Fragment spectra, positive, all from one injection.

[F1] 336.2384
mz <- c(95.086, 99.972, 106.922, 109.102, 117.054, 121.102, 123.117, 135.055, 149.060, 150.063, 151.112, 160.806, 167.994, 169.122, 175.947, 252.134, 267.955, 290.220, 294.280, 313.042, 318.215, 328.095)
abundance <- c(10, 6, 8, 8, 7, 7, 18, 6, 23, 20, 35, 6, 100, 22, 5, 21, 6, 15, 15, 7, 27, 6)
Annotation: Best ion formula, uncertain: C16H34NO6+. This spectrum alone may not be enough to confirm it. Eluted at 11.6 min.

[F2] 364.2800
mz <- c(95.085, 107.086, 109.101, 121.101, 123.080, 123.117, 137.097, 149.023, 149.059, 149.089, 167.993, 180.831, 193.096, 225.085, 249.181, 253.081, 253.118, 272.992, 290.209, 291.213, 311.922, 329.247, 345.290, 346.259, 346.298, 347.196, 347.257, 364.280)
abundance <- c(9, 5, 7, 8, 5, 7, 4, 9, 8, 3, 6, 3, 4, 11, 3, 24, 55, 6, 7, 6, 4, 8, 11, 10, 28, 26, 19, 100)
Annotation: Fragments with one fitting formula: 137.097 C9H13O+, 123.117 C9H15+, 121.101 C9H13+, 109.101 C8H13+, 107.086 C8H11+, 95.085 C7H11+. Formula: undetermined. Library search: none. Eluted at 11.7 min.

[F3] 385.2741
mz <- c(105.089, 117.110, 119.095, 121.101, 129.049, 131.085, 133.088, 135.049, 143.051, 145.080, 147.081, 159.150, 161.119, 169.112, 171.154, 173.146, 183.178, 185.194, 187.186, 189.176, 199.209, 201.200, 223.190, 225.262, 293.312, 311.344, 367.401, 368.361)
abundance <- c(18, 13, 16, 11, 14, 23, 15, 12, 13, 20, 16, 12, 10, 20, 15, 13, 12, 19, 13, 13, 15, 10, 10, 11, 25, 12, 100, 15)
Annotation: Best ion formula, uncertain: C25H37O3+. Some main peaks are unassigned, so the spectrum may be mixed. Eluted at 11.8 min.

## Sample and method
Sample origin: Mus musculus; MERS coronavirus
MS platform: LTQ Orbitrap Velos
Study design: Lipidomics of lungs from hDPP4 transgenic mice infected with mouse-adapted icMERS-CoV at two doses, compared with mock-infected controls, sampled on days 2, 4 and 7. The study is part of a multi-omics compendium of host responses to viral infection.
Time: day 7
Material: lung
Dose: 5x10^6 pfu
Method: lipidomics LC-MS/MS positive mode, LTQ Orbitrap Velos, HSS T3
Strain: C57BL/6J-hDPP4
Treatment: icMERS-CoV MA1 infection, 5x10^6 pfu
Study: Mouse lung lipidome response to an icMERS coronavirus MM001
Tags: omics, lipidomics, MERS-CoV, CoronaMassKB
